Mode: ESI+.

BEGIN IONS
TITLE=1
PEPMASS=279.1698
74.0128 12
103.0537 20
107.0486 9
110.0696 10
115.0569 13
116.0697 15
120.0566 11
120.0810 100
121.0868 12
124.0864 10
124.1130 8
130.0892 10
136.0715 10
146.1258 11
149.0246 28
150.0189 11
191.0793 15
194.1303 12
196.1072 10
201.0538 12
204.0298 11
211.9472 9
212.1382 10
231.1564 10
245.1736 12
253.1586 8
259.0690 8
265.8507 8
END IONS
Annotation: [M+H]+ of C15H22N2O3; a weak lead is Phenylalanylisoleucine, CCC(C)C(NC(=O)C(N)Cc1ccccc1)C(=O)O or something close to it. Confidence 0.58. Retention 176 s.
Annotated peaks: m/z 103.0537 C8H7+ (C7H16N2O3 lost); m/z 107.0486 C7H7O+ (C8H16N2O2 lost); m/z 116.0697 C5H10NO2+ (C10H13NO lost); m/z 120.0566 C8H8O+•; m/z 120.0810 C8H10N+ (C7H13NO3 lost); m/z 124.1130 C8H14N+ (C7H9NO3 lost); m/z 150.0189 C7H4NO3+ (C8H19N lost); m/z 194.1303 C12H18O2+•

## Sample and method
Species named by the depositors: Pseudomonas aeruginosa group
Acquired on: maXis
Study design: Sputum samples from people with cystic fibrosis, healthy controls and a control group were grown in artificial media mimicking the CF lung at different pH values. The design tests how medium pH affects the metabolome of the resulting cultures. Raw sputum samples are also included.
Run details: setting: pH 5; material: sputum culture in artificial CF medium; health: cystic fibrosis
Data set: WinCF pH Experiments
Keywords: cystic fibrosis
